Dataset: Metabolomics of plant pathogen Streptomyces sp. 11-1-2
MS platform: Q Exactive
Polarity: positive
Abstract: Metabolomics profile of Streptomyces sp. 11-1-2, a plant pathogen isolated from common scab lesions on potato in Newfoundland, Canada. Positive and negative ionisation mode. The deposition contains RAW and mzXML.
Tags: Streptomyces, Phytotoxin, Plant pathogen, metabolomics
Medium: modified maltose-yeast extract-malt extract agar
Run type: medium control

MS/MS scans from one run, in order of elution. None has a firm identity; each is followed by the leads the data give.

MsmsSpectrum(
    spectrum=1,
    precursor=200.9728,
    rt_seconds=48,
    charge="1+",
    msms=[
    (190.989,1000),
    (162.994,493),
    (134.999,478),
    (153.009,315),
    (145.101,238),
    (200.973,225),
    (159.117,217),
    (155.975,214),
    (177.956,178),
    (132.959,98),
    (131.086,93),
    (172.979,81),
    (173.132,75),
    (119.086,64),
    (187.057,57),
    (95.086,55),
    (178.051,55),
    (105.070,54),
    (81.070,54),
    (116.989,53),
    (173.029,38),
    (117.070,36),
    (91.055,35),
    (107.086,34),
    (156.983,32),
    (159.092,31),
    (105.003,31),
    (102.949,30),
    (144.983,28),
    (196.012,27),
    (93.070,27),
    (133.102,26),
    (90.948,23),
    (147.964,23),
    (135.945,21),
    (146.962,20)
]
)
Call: Likely calcium adduct ion: CaC8H3NO3+. A better scan would help confirm this.

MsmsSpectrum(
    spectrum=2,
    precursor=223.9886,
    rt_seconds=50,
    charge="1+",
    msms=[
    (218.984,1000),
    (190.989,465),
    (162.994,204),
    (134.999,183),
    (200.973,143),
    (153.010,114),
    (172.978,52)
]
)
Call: Likely metal adduct ion.

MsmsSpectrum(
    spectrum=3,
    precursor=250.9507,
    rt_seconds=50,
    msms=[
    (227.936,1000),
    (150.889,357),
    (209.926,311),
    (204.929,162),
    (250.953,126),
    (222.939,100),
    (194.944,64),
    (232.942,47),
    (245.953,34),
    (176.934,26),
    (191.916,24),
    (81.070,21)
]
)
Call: Likely inorganic or metal-containing ion.

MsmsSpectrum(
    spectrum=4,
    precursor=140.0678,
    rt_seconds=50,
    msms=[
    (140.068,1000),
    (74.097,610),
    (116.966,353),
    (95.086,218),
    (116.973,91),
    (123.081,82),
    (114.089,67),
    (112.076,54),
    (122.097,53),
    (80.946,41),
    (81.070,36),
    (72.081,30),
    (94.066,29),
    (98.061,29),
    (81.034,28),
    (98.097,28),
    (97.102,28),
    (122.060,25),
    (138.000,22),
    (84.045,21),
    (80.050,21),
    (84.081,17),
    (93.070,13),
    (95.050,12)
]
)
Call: Small ions: 95.086 C7H11+, 81.070 C6H9+.

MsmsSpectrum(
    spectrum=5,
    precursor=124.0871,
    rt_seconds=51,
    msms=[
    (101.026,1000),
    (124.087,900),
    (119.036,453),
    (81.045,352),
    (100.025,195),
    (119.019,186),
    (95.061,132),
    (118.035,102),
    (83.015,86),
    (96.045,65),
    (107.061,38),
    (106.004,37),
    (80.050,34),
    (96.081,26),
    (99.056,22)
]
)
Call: The ion is C6H10N3+. Another ion of the same compound would help confirm this.

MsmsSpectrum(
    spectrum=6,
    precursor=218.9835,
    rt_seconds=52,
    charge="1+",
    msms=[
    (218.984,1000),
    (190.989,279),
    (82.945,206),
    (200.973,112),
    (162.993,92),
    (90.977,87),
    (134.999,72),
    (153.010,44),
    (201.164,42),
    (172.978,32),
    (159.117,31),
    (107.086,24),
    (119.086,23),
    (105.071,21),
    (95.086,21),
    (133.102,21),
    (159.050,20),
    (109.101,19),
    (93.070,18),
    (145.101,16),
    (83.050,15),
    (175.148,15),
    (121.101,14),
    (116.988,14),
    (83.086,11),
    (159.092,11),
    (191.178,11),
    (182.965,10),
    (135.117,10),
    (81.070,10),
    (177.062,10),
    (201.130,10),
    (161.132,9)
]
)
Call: Likely inorganic or metal-containing ion.

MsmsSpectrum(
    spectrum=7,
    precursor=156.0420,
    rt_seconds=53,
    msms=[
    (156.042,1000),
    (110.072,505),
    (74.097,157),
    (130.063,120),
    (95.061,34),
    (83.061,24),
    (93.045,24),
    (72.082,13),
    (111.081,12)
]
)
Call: Not annotated.

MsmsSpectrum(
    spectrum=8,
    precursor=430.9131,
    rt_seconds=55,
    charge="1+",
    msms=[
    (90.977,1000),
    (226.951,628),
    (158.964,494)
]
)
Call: Likely salt cluster ion: C6H6O12Na7+.

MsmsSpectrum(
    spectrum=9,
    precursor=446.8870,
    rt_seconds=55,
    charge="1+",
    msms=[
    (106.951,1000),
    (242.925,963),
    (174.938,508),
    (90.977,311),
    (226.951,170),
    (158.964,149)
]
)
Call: Likely inorganic or metal-containing ion.

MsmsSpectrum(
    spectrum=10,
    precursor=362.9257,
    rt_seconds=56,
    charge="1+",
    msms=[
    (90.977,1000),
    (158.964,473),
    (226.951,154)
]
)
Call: Likely salt cluster ion: C5H5O10Na6+.

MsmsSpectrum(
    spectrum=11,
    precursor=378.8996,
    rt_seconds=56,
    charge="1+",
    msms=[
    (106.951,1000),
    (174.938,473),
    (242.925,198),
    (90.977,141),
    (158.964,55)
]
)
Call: Likely inorganic or metal-containing ion.

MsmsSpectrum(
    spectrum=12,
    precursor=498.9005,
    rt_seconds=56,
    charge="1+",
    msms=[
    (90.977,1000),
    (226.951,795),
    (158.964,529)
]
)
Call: Likely salt cluster ion: C7H3O10F6Na6+.

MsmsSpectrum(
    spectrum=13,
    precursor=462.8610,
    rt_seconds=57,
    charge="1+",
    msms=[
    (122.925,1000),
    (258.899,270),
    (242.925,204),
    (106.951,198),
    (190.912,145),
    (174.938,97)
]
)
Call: Likely inorganic or metal-containing ion.

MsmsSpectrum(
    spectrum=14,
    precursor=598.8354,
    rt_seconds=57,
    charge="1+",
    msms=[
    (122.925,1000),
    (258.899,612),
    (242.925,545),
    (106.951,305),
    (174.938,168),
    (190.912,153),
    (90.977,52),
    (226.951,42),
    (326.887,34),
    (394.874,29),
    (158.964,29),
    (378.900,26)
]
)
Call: Likely inorganic or metal-containing ion.

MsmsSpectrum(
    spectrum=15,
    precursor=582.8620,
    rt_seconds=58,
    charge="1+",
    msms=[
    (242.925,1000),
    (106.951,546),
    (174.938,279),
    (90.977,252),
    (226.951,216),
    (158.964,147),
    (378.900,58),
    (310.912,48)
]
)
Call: Likely inorganic or metal-containing ion.

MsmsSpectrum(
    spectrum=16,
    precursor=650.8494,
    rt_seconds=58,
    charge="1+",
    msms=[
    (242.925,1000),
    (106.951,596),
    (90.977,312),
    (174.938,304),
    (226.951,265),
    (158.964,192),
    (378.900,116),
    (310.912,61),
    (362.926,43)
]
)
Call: Likely inorganic or metal-containing ion.
